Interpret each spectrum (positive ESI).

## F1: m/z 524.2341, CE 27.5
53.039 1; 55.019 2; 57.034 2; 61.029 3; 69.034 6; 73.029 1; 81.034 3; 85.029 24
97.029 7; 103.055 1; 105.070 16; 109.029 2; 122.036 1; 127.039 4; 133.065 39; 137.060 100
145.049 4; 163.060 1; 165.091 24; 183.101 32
Tentatively COc1cc(CCCOC2OC(CO)C(O)C(O)C2O)ccc1OC1OC(CO)C(O)C(O)C1O or a related isomer (C22H34O13, [M+NH4]+). Estimated probability 0.52.
Structure candidates for C22H34O13 [M+NH4]+, most likely first: COc1cc(CCCOC2OC(CO)C(O)C(O)C2O)ccc1OC1OC(CO)C(O)C(O)C1O, p=0.18; COc1cc(CCCO)ccc1OC1OC(COC2OC(CO)C(O)C(O)C2O)C(O)C(O)C1O (in silico), p=0.03; other, p=0.79
Peaks: 69.034 = C4H5O+; 85.029 = C4H5O2+; 97.029 = C5H5O2+; 105.070 = C8H9+; 133.065 = C9H9O+; 137.060 = C8H9O2+; 165.091 = C10H13O2+; 183.101 = C10H15O3+

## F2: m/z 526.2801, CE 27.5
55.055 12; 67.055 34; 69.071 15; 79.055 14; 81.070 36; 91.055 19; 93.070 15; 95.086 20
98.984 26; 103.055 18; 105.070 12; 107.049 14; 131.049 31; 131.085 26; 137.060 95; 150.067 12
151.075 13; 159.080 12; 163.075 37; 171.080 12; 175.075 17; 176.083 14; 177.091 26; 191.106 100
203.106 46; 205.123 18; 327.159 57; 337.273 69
Tentative formulas, best first: C30H40NO7+ (87% of fragment height). Assuming C30H40NO7+: fragment formulas: 327.159 C20H23O4+, 205.123 C13H17O2+, 203.106 C13H15O2+, 191.106 C12H15O2+, 177.091 C11H13O2+, 175.075 C11H11O2+, 171.080 C12H11O+, 163.075 C10H11O2+, 159.080 C11H11O+, 151.075 C9H11O2+, 137.060 C8H9O2+, 131.085 C10H11+, 131.049 C9H7O+, 107.049 C7H7O+, 105.070 C8H9+, 103.055 C8H7+, 95.086 C7H11+, 93.070 C7H9+, 91.055 C7H7+, 81.070 C6H9+, 79.055 C6H7+, 69.071 C5H9+, 67.055 C5H7+, 55.055 C4H7+. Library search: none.

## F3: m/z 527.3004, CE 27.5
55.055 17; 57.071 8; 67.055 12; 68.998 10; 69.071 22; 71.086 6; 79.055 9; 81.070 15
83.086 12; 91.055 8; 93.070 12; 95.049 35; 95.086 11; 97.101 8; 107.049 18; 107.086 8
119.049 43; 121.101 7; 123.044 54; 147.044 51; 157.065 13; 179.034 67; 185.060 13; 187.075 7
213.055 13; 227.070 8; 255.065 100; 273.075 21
Ion formula probably C31H43O7+. Estimated probability 0.84.
Peaks: 55.055 = C4H7+; 57.071 = C4H9+; 67.055 = C5H7+; 68.998 = C3HO2+; 69.071 = C5H9+; 71.086 = C5H11+; 79.055 = C6H7+; 81.070 = C6H9+; 83.086 = C6H11+; 91.055 = C7H7+; 93.070 = C7H9+; 95.049 = C6H7O+; 95.086 = C7H11+; 97.101 = C7H13+; 107.049 = C7H7O+; 107.086 = C8H11+; 119.049 = C8H7O+; 121.101 = C9H13+; 123.044 = C7H7O2+; 147.044 = C9H7O2+; 157.065 = C11H9O+; 179.034 = C9H7O4+; 185.060 = C12H9O2+; 187.075 = C12H11O2+; 213.055 = C13H9O3+; 227.070 = C14H11O3+; 255.065 = C15H11O4+; 273.075 = C15H13O5+

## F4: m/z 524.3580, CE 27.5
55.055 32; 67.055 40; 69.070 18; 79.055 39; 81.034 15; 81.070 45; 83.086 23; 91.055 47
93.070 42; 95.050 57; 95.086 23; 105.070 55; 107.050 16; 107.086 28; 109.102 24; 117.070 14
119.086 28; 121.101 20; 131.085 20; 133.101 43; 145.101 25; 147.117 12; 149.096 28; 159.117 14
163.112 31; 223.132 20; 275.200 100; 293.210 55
Ion formula probably C29H50NO7+. Estimated probability 0.78.
Peaks: 55.055 = C4H7+; 67.055 = C5H7+; 69.070 = C5H9+; 79.055 = C6H7+; 81.034 = C5H5O+; 81.070 = C6H9+; 83.086 = C6H11+; 91.055 = C7H7+; 93.070 = C7H9+; 95.050 = C6H7O+; 95.086 = C7H11+; 105.070 = C8H9+; 107.050 = C7H7O+; 107.086 = C8H11+; 109.102 = C8H13+; 117.070 = C9H9+; 119.086 = C9H11+; 121.101 = C9H13+; 131.085 = C10H11+; 133.101 = C10H13+; 145.101 = C11H13+; 147.117 = C11H15+; 149.096 = C10H13O+; 159.117 = C12H15+; 163.112 = C11H15O+; 223.132 = C13H19O3+; 275.200 = C18H27O2+; 293.210 = C18H29O3+

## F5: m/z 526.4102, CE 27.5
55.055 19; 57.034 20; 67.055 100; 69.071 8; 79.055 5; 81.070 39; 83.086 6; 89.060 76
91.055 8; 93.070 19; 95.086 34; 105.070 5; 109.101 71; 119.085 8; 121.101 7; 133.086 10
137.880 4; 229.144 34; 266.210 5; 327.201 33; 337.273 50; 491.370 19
Ion formula probably C30H56NO6+.
Peaks: 55.055 = C4H7+; 57.034 = C3H5O+; 67.055 = C5H7+; 69.071 = C5H9+; 79.055 = C6H7+; 81.070 = C6H9+; 83.086 = C6H11+; 91.055 = C7H7+; 93.070 = C7H9+; 95.086 = C7H11+; 105.070 = C8H9+; 109.101 = C8H13+; 119.085 = C9H11+; 121.101 = C9H13+; 229.144 = C12H21O4+; 337.273 = C21H37O3+

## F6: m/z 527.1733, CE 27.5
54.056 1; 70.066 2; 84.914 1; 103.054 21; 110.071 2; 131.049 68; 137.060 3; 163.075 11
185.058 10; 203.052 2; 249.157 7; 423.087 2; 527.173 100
Tentatively COc1cc(C=CCOC2OC(CO)C(O)C(O)C2O)ccc1OC1OC(CO)C(O)C(O)C1O or a related isomer (C22H32O13, [M+Na]+). Likely class: Fatty Acyls. Estimated probability 0.51.
Peaks: 103.054 = C8H7+; 131.049 = C9H7O+; 137.060 = C8H9O2+; 163.075 = C10H11O2+; 185.058 = C10H10NaO2+; 527.173 = precursor

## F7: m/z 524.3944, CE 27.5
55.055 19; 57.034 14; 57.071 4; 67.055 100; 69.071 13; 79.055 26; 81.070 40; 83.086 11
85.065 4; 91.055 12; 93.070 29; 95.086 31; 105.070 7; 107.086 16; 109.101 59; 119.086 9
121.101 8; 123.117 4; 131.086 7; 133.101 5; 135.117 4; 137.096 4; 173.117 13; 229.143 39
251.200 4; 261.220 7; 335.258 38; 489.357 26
Ion formula probably C30H54NO6+.
Peaks: 55.055 = C4H7+; 57.034 = C3H5O+; 57.071 = C4H9+; 67.055 = C5H7+; 69.071 = C5H9+; 79.055 = C6H7+; 81.070 = C6H9+; 83.086 = C6H11+; 91.055 = C7H7+; 93.070 = C7H9+; 95.086 = C7H11+; 105.070 = C8H9+; 107.086 = C8H11+; 109.101 = C8H13+; 119.086 = C9H11+; 121.101 = C9H13+; 123.117 = C9H15+; 131.086 = C10H11+; 133.101 = C10H13+; 135.117 = C10H15+; 137.096 = C9H13O+; 173.117 = C9H17O3+; 229.143 = C12H21O4+; 335.258 = C21H35O3+; 489.357 = C30H49O5+ (H2O + NH3 lost)

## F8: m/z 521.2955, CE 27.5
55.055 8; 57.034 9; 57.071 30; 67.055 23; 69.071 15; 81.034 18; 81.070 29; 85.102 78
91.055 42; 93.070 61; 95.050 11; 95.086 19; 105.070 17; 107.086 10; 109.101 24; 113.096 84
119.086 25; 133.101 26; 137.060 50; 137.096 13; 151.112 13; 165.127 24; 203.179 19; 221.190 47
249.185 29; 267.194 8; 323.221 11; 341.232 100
Ion formula probably C25H45O11+. Estimated probability 0.58.
Peaks: 55.055 = C4H7+; 57.034 = C3H5O+; 57.071 = C4H9+; 67.055 = C5H7+; 69.071 = C5H9+; 81.034 = C5H5O+; 81.070 = C6H9+; 85.102 = C6H13+; 91.055 = C7H7+; 93.070 = C7H9+; 95.050 = C6H7O+; 95.086 = C7H11+; 105.070 = C8H9+; 107.086 = C8H11+; 109.101 = C8H13+; 113.096 = C7H13O+; 119.086 = C9H11+; 133.101 = C10H13+; 137.060 = C8H9O2+; 137.096 = C9H13O+; 151.112 = C10H15O+; 165.127 = C11H17O+; 203.179 = C15H23+; 221.190 = C15H25O+; 249.185 = C16H25O2+; 323.221 = C19H31O4+; 341.232 = C19H33O5+

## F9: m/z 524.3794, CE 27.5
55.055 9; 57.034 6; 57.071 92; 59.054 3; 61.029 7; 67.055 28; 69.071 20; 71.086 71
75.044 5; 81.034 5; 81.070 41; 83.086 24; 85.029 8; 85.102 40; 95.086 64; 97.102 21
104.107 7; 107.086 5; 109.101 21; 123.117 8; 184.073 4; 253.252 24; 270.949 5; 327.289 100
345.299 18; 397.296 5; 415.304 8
By mass alone: 123.117 C9H15+, 109.101 C8H13+, 107.086 C8H11+, 104.107 C5H14NO+, 97.102 C7H13+, 95.086 C7H11+, 85.102 C6H13+, 85.029 C4H5O2+, 83.086 C6H11+, 81.070 C6H9+, 81.034 C5H5O+, 71.086 C5H11+, 69.071 C5H9+, 67.055 C5H7+, 61.029 C2H5O2+. No formula scored well. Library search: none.

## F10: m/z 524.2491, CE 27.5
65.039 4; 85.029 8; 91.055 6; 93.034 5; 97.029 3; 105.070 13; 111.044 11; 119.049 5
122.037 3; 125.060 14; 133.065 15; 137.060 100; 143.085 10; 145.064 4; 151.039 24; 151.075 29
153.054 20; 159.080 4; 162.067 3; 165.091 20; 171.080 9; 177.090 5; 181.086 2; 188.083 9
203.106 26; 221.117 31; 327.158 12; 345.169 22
Tentatively COc1cc(C2OC(c3ccc(OC4OC(CO)C(O)C(O)C4O)c(OC)c3)C(C)C2C)ccc1O or a related isomer (C26H34O10, [M+NH4]+). Likely class: Lignan glycosides. Estimated probability 0.51.
Structure candidates for C26H34O10 [M+NH4]+, most likely first: COc1cc(C2OC(c3ccc(OC4OC(CO)C(O)C(O)C4O)c(OC)c3)C(C)C2C)ccc1O, p=0.27; other, p=0.73
Peaks: 85.029 = C4H5O2+; 91.055 = C7H7+; 93.034 = C6H5O+; 105.070 = C8H9+; 111.044 = C6H7O2+; 119.049 = C8H7O+; 125.060 = C7H9O2+; 133.065 = C9H9O+; 137.060 = C8H9O2+; 143.085 = C11H11+; 145.064 = C10H9O+; 151.039 = C8H7O3+; 151.075 = C9H11O2+; 153.054 = C8H9O3+; 165.091 = C10H13O2+; 171.080 = C12H11O+; 177.090 = C11H13O2+; 203.106 = C13H15O2+; 221.117 = C13H17O3+; 345.169 = C20H25O5+

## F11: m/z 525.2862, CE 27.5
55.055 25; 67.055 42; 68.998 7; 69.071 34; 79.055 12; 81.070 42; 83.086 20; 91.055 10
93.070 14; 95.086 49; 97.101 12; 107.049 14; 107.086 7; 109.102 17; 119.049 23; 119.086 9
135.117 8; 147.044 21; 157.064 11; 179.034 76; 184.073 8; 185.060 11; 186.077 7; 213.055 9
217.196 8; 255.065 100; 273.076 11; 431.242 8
By mass alone: 135.117 C10H15+, 119.086 C9H11+, 109.102 C8H13+, 107.086 C8H11+, 107.049 C7H7O+, 97.101 C7H13+, 95.086 C7H11+, 93.070 C7H9+, 91.055 C7H7+, 83.086 C6H11+, 81.070 C6H9+, 79.055 C6H7+, 69.071 C5H9+, 67.055 C5H7+. Tentative formulas, best first: C31H41O7+ (95% of fragment height). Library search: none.

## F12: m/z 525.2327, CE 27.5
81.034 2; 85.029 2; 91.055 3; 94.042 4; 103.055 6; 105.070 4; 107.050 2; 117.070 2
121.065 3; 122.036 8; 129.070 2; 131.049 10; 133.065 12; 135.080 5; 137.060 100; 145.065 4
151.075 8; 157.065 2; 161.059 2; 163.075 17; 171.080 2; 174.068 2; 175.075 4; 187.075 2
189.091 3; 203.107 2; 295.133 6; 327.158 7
Tentatively Secoisolariciresinol monoglucoside, COc1cc(CC(CO)C(COC2OC(CO)C(O)C(O)C2O)Cc2ccc(O)c(OC)c2)ccc1O or a related isomer (C26H36O11, [M+H]+). Likely class: Lignan glycosides. Estimated probability 0.50.
Structure candidates for C26H36O11 [M+H]+, most likely first: Secoisolariciresinol monoglucoside, COc1cc(CC(CO)C(COC2OC(CO)C(O)C(O)C2O)Cc2ccc(O)c(OC)c2)ccc1O, p=0.27; other, p=0.73
Peaks: 103.055 = C8H7+; 105.070 = C8H9+; 131.049 = C9H7O+; 133.065 = C9H9O+; 135.080 = C9H11O+; 137.060 = C8H9O2+; 151.075 = C9H11O2+; 163.075 = C10H11O2+; 175.075 = C11H11O2+; 327.158 = C20H23O4+

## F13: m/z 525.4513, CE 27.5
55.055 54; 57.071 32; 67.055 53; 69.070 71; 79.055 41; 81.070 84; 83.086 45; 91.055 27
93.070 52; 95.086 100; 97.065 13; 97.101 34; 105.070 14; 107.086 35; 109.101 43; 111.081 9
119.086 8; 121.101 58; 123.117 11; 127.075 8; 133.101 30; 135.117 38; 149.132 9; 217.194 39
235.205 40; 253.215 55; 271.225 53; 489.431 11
Precursor loses 2 H2O to 489.431. Tentative formulas, best first: C32H61O5+ (79% of fragment height). If right, neutral C32H60O5, [M+H]+. Assuming C32H61O5+: main product ions: 489.431 C32H57O3+, 235.205 C16H27O+, 217.194 C16H25+, 149.132 C11H17+, 135.117 C10H15+, 133.101 C10H13+, 127.075 C7H11O2+, 123.117 C9H15+, 121.101 C9H13+, 119.086 C9H11+, 111.081 C7H11O+, 109.101 C8H13+, 107.086 C8H11+, 105.070 C8H9+, 97.101 C7H13+, 97.065 C6H9O+, 95.086 C7H11+, 93.070 C7H9+, 91.055 C7H7+, 83.086 C6H11+, 81.070 C6H9+, 79.055 C6H7+, 69.070 C5H9+, 67.055 C5H7+, 57.071 C4H9+, 55.055 C4H7+. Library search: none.

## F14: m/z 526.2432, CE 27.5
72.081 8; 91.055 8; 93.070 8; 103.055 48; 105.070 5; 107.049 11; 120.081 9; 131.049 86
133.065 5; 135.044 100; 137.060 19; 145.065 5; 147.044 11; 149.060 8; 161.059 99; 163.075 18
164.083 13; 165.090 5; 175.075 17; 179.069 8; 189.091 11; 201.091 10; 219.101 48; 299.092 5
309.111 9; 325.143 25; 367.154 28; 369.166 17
Ion formula probably C29H36NO8+. Estimated probability 0.84.
Peaks: 72.081 = C4H10N+; 91.055 = C7H7+; 93.070 = C7H9+; 103.055 = C8H7+; 105.070 = C8H9+; 107.049 = C7H7O+; 120.081 = C8H10N+; 131.049 = C9H7O+; 133.065 = C9H9O+; 135.044 = C8H7O2+; 137.060 = C8H9O2+; 145.065 = C10H9O+; 147.044 = C9H7O2+; 149.060 = C9H9O2+; 161.059 = C10H9O2+; 163.075 = C10H11O2+; 164.083 = C10H12O2+•; 165.090 = C10H13O2+; 175.075 = C11H11O2+; 189.091 = C12H13O2+; 201.091 = C13H13O2+; 219.101 = C13H15O3+; 299.092 = C17H15O5+; 325.143 = C20H21O4+; 367.154 = C22H23O5+

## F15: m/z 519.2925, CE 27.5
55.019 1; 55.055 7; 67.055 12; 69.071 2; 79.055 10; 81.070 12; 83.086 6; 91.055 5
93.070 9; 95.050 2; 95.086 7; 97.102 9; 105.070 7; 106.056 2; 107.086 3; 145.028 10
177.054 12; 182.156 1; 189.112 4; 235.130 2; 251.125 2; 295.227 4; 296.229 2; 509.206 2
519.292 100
Ion formula probably C27H44NaO8+. Estimated probability 0.64.
Peaks: 55.019 = C3H3O+; 55.055 = C4H7+; 67.055 = C5H7+; 69.071 = C5H9+; 79.055 = C6H7+; 81.070 = C6H9+; 83.086 = C6H11+; 91.055 = C7H7+; 93.070 = C7H9+; 95.050 = C6H7O+; 95.086 = C7H11+; 97.102 = C7H13+; 105.070 = C8H9+; 107.086 = C8H11+; 145.028 = C9H5O2+; 177.054 = C10H9O3+; 189.112 = C9H17O4+; 251.125 = C12H20NaO4+; 295.227 = C18H31O3+; 519.292 = precursor

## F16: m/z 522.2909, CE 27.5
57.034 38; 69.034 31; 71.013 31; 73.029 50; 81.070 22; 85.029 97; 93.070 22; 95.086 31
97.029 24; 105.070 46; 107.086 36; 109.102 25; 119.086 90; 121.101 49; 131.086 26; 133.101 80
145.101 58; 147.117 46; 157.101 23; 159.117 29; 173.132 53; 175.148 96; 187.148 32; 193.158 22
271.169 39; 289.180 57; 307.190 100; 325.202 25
Ion C24H44NO11+, likely [M+NH4]+ of C24H40O11; structure open. Estimated probability 0.91.
Peaks: 57.034 = C3H5O+; 69.034 = C4H5O+; 71.013 = C3H3O2+; 73.029 = C3H5O2+; 81.070 = C6H9+; 85.029 = C4H5O2+; 93.070 = C7H9+; 95.086 = C7H11+; 97.029 = C5H5O2+; 105.070 = C8H9+; 107.086 = C8H11+; 109.102 = C8H13+; 119.086 = C9H11+; 121.101 = C9H13+; 131.086 = C10H11+; 133.101 = C10H13+; 145.101 = C11H13+; 147.117 = C11H15+; 157.101 = C12H13+; 159.117 = C12H15+; 173.132 = C13H17+; 175.148 = C13H19+; 187.148 = C14H19+; 193.158 = C13H21O+; 271.169 = C18H23O2+; 325.202 = C18H29O5+

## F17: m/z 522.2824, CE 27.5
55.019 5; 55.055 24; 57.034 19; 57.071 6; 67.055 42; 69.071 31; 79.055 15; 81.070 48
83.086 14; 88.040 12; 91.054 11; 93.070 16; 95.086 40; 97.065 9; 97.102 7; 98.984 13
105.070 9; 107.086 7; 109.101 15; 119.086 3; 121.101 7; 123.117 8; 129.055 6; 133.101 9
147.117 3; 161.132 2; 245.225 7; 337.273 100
Probably LPS 18:2, C24H44NO9P, as [M+H]+. Estimated probability 0.84.
Peaks: 55.019 = C3H3O+; 55.055 = C4H7+; 57.034 = C3H5O+; 57.071 = C4H9+; 67.055 = C5H7+; 69.071 = C5H9+; 79.055 = C6H7+; 81.070 = C6H9+; 83.086 = C6H11+; 88.040 = C3H6NO2+; 91.054 = C7H7+; 93.070 = C7H9+; 95.086 = C7H11+; 97.065 = C6H9O+; 97.102 = C7H13+; 98.984 = H4O4P+; 105.070 = C8H9+; 107.086 = C8H11+; 109.101 = C8H13+; 121.101 = C9H13+; 123.117 = C9H15+; 129.055 = C6H9O3+; 133.101 = C10H13+; 337.273 = C21H37O3+

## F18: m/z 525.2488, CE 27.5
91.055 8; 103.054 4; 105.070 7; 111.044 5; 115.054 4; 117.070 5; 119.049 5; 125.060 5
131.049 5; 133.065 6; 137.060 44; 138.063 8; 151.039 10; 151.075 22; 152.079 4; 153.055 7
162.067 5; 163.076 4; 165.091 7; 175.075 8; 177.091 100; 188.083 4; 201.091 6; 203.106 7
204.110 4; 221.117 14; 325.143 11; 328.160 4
Ion formula probably C30H37O8+. Estimated probability 0.84.
Peaks: 91.055 = C7H7+; 105.070 = C8H9+; 111.044 = C6H7O2+; 117.070 = C9H9+; 119.049 = C8H7O+; 125.060 = C7H9O2+; 131.049 = C9H7O+; 133.065 = C9H9O+; 137.060 = C8H9O2+; 151.039 = C8H7O3+; 151.075 = C9H11O2+; 153.055 = C8H9O3+; 163.076 = C10H11O2+; 165.091 = C10H13O2+; 175.075 = C11H11O2+; 177.091 = C11H13O2+; 201.091 = C13H13O2+; 203.106 = C13H15O2+; 221.117 = C13H17O3+; 325.143 = C20H21O4+

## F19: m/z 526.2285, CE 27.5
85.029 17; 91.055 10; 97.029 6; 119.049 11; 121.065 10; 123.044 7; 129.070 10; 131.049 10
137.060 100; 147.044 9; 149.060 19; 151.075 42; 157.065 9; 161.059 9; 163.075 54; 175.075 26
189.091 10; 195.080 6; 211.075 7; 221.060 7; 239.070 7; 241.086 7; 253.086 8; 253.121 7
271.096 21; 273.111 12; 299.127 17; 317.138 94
Tentatively 4,7'-Epoxy-3'-methoxy-4',5,9,9'-lignanetetrol 9'-glucoside, COc1cc(C2Oc3c(O)cc(CCCO)cc3C2COC2OC(CO)C(O)C(O)C2O)ccc1O or a related isomer (C25H32O11, [M+NH4]+). Likely class: 2-arylbenzofuran flavonoids. Estimated probability 0.52.
Peaks: 85.029 = C4H5O2+; 91.055 = C7H7+; 97.029 = C5H5O2+; 119.049 = C8H7O+; 121.065 = C8H9O+; 123.044 = C7H7O2+; 129.070 = C10H9+; 131.049 = C9H7O+; 137.060 = C8H9O2+; 147.044 = C9H7O2+; 149.060 = C9H9O2+; 151.075 = C9H11O2+; 157.065 = C11H9O+; 161.059 = C10H9O2+; 163.075 = C10H11O2+; 175.075 = C11H11O2+; 189.091 = C12H13O2+; 195.080 = C14H11O+; 211.075 = C14H11O2+; 221.060 = C15H9O2+; 239.070 = C15H11O3+; 241.086 = C15H13O3+; 253.086 = C16H13O3+; 271.096 = C16H15O4+; 273.111 = C16H17O4+; 299.127 = C18H19O4+; 317.138 = C18H21O5+

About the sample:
Species named by the depositors: Cycas revoluta
Acquired on: Q Exactive
Data set: Reference metabolome of Cycas revoluta, several tissues, redundant spectra removed
